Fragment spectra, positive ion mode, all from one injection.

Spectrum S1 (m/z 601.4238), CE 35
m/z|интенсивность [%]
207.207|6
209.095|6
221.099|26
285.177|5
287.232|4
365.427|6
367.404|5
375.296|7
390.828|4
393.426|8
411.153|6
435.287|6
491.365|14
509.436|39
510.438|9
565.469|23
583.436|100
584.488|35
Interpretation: Best ion formula, uncertain: C40H57O4+. Much of the strong signal is not assigned to this ion. Eluted at 6093 s.

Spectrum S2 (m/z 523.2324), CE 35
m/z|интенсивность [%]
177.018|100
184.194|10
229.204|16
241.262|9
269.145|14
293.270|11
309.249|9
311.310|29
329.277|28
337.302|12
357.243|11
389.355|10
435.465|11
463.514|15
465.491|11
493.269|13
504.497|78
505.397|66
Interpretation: Best ion formula, uncertain: C30H35O8+. Much of the strong signal is not assigned to this ion. Eluted at 5289 s.

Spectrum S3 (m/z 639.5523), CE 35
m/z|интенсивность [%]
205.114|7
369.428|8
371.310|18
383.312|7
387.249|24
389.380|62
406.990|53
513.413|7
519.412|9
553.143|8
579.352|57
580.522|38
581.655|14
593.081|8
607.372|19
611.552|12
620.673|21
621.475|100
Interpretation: Best ion formula, uncertain: C39H75O6+. A better scan would help confirm this. Much of the strong signal is not assigned to this ion. Eluted at 5596 s.

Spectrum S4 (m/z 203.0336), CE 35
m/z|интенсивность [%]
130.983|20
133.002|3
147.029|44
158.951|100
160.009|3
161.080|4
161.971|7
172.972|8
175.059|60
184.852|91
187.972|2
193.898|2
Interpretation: Reads as inorganic or metal-containing ion. Estimated probability 0.65. Eluted at 6317 s.

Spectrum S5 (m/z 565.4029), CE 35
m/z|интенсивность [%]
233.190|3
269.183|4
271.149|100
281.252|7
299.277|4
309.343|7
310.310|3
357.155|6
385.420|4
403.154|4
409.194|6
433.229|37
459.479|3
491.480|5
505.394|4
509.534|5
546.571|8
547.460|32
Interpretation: Best ion formula, uncertain: C40H53O2+. Estimated probability 0.66. Eluted at 5755 s.
Chance of each structure for C40H52O2 [M+H]+: 0.24 Canthaxanthin (Euglenanone), CC(C=CC=C(C)C=CC1=C(C)C(=O)CCC1(C)C)=CC=CC=C(C)C=CC=C(C)C=CC1=C(C)C(=O)CCC1(C)C | 0.76 none of these
Fragment ions: 271.149: C21H19+

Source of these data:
Listed for the study as a whole: Petroselinum crispum, blank sample
Instrument: LTQ-FT (Thermo Fisher Scientific)
Run details: organism: Petroselinum crispum; tissue: shoot; cultivar: Paramount; treatment: cultivation shelf grown
Dataset: LC-MS analysis of parsley
Repository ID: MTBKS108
